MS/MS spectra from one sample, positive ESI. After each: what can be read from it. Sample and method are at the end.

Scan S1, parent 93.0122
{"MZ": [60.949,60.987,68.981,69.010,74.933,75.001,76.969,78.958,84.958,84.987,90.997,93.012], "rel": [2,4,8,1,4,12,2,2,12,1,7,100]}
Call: Best ion formula, uncertain: CH5N2OS+. The call may need more than this one scan. Retention time: 9.9 min.

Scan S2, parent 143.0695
{"MZ": [55.055,58.063,59.011,59.047,70.981,72.015,73.064,83.021,83.050,83.084,84.960,97.063,97.101,107.082,107.982,108.942,115.072,136.930], "rel": [100,13,21,23,19,12,99,12,45,28,32,12,24,17,12,18,12,22], "ann": ["C4H7+ loss of C3H4O3","","C2H3O2+ loss of C5H8O","","","","C4H9O+ loss of C3H2O2","","C5H7O+ loss of C2H4O2","","","C6H9O+ loss of CH2O2","","","","","",""]}
Call: Best ion formula, uncertain: C7H11O3+. (p = 0.68). Retention time: 9.9 min.

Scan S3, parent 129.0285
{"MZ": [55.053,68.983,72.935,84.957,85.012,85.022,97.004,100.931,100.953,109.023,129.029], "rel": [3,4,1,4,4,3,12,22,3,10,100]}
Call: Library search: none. No formula scored well. Losses from the precursor: HF to 109.023. Retention time: 10.1 min.

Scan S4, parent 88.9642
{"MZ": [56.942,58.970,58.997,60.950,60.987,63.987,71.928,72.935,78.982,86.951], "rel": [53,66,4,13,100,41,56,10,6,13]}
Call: Reads as inorganic or metal-containing ion. (p = 0.80). Retention time: 10.1 min.

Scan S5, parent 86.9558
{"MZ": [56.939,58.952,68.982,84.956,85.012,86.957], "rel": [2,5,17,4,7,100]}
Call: Reads as inorganic or metal-containing ion. (p = 0.80). Retention time: 10.3 min.

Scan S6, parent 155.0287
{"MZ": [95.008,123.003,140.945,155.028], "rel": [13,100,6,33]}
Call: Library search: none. No formula scored well. Losses from the precursor: CH4O to 123.003, C2H4O2 to 95.008. Retention time: 10.3 min.

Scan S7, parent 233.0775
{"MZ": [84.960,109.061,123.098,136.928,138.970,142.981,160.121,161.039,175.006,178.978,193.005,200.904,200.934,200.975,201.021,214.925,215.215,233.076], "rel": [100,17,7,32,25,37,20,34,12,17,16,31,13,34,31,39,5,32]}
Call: Ion formula C11H14NaO4+; adduct and structure open. This ion alone may not settle the call. Much of the strong signal is not assigned to this ion. Retention time: 10.3 min.

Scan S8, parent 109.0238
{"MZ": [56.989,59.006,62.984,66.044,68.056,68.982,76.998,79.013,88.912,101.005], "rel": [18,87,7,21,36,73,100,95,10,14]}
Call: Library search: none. No formula scored well. Losses from the precursor: CH2O to 79.013, CH4O to 76.998. Retention time: 10.3 min.

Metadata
Acquired on: 6545 Q-TOF LC/MS
Sample: run type: blank
Project: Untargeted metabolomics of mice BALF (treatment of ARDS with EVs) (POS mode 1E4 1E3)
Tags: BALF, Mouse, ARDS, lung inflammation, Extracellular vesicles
